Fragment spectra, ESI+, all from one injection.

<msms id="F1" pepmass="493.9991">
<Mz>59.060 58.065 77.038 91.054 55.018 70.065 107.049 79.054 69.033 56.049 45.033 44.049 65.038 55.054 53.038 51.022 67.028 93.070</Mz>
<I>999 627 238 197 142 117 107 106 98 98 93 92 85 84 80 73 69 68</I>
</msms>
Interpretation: Fragments with one fitting formula: 107.049 C7H7O+, 93.070 C7H9+, 91.054 C7H7+, 79.054 C6H7+, 77.038 C6H5+, 70.065 C4H8N+, 69.033 C4H5O+, 65.038 C5H5+, 59.060 C2H7N2+, 58.065 C3H8N+, 55.018 C3H3O+. Possible markers: 91.054 (benzyl or tropylium). RT 66 s.

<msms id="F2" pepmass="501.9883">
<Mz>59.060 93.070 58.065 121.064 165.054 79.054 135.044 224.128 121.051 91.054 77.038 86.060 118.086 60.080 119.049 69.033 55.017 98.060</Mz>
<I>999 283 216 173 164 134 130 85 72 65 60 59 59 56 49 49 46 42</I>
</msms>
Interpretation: Fragments with one fitting formula: 118.086 C5H12NO2+, 93.070 C7H9+, 91.054 C7H7+, 86.060 C4H8NO+, 79.054 C6H7+, 77.038 C6H5+, 59.060 C2H7N2+, 58.065 C3H8N+. RT 67 s.

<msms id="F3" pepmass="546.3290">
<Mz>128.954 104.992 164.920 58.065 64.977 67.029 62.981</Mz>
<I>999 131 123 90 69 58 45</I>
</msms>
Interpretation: Fragments with one fitting formula: 67.029 C3H3N2+, 58.065 C3H8N+. RT 94 s.

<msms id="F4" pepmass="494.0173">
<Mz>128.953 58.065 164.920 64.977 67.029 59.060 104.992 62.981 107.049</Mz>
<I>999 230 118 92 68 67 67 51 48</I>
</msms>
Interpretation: Fragments with one fitting formula: 59.060 C2H7N2+, 58.065 C3H8N+. RT 100 s.

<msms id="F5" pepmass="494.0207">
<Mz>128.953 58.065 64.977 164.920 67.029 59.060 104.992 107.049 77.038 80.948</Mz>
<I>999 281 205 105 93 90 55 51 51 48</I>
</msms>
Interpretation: Fragments with one fitting formula: 107.049 C7H7O+, 59.060 C2H7N2+, 58.065 C3H8N+. RT 102 s.

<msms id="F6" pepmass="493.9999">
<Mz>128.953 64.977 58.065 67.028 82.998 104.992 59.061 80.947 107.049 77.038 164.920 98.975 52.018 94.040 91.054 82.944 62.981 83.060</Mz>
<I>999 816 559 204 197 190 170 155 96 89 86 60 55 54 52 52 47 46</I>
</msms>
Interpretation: Fragments with one fitting formula: 107.049 C7H7O+, 94.040 C4H4N3+, 91.054 C7H7+, 77.038 C6H5+, 59.061 C2H7N2+, 58.065 C3H8N+. RT 108 s.

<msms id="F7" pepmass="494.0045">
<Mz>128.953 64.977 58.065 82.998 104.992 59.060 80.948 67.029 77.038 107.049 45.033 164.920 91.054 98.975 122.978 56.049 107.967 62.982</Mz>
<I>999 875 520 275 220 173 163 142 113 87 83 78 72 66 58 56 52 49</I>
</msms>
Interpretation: Fragments with one fitting formula: 107.049 C7H7O+, 91.054 C7H7+, 77.038 C6H5+, 67.029 C3H3N2+, 59.060 C2H7N2+, 58.065 C3H8N+. RT 109 s.

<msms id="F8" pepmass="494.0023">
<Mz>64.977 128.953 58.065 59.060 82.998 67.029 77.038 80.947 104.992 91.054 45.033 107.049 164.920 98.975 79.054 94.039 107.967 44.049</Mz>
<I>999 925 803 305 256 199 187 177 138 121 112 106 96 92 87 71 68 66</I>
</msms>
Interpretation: Fragments with one fitting formula: 107.049 C7H7O+, 91.054 C7H7+, 79.054 C6H7+, 67.029 C3H3N2+, 59.060 C2H7N2+, 58.065 C3H8N+. RT 114 s.

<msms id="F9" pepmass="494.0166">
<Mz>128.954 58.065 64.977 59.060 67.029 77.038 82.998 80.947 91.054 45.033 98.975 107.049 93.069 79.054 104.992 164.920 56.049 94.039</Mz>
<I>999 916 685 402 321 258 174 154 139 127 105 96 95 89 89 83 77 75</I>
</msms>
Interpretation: Fragments with one fitting formula: 107.049 C7H7O+, 91.054 C7H7+, 79.054 C6H7+, 77.038 C6H5+, 67.029 C3H3N2+, 59.060 C2H7N2+, 58.065 C3H8N+. RT 118 s.

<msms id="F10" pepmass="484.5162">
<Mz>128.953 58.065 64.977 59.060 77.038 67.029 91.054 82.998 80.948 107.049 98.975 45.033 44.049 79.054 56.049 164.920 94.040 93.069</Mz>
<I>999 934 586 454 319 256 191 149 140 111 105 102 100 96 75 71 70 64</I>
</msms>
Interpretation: Fragments with one fitting formula: 107.049 C7H7O+, 91.054 C7H7+, 67.029 C3H3N2+, 59.060 C2H7N2+, 58.065 C3H8N+. Possible markers: 91.054 (benzyl or tropylium). RT 119 s.

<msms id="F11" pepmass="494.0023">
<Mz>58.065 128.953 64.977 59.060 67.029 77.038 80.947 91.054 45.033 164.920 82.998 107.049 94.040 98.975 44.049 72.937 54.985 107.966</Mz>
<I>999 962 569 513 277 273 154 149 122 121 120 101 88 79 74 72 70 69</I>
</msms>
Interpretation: Fragments with one fitting formula: 107.049 C7H7O+, 94.040 C4H4N3+, 91.054 C7H7+, 77.038 C6H5+, 67.029 C3H3N2+, 59.060 C2H7N2+, 58.065 C3H8N+. RT 120 s.

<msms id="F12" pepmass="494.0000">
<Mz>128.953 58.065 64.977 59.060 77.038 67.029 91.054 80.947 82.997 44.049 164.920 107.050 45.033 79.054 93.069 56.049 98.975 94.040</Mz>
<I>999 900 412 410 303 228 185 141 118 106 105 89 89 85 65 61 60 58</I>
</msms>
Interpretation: Fragments with one fitting formula: 107.050 C7H7O+, 94.040 C4H4N3+, 93.069 C7H9+, 91.054 C7H7+, 79.054 C6H7+, 59.060 C2H7N2+, 58.065 C3H8N+. Possible markers: 91.054 (benzyl or tropylium). RT 121 s.

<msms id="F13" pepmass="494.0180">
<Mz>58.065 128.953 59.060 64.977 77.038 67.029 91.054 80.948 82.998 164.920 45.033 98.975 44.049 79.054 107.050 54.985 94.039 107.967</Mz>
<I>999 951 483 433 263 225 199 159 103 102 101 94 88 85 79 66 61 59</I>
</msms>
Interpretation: Fragments with one fitting formula: 107.050 C7H7O+, 91.054 C7H7+, 79.054 C6H7+, 77.038 C6H5+, 67.029 C3H3N2+, 59.060 C2H7N2+, 58.065 C3H8N+. Possible markers: 91.054 (benzyl or tropylium). RT 122 s.

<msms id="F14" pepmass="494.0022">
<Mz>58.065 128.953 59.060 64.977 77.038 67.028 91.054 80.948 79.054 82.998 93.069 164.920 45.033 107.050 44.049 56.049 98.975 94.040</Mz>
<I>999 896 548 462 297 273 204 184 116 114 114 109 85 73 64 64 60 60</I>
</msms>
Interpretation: Fragments with one fitting formula: 107.050 C7H7O+, 94.040 C4H4N3+, 91.054 C7H7+, 79.054 C6H7+, 77.038 C6H5+, 59.060 C2H7N2+, 58.065 C3H8N+. Possible markers: 91.054 (benzyl or tropylium). RT 123 s.

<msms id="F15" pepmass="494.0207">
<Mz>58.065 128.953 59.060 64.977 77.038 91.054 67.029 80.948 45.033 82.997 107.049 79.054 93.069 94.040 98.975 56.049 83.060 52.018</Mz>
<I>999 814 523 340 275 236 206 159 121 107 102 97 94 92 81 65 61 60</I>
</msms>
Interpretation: Fragments with one fitting formula: 107.049 C7H7O+, 94.040 C4H4N3+, 91.054 C7H7+, 79.054 C6H7+, 77.038 C6H5+, 67.029 C3H3N2+, 59.060 C2H7N2+, 58.065 C3H8N+. Possible markers: 91.054 (benzyl or tropylium). RT 124 s.

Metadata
Species named by the depositors: Water
Preparation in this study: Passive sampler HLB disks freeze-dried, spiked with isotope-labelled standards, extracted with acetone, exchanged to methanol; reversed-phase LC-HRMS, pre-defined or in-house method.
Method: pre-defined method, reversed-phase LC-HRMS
Material: drinking water passive sampler extract
Repository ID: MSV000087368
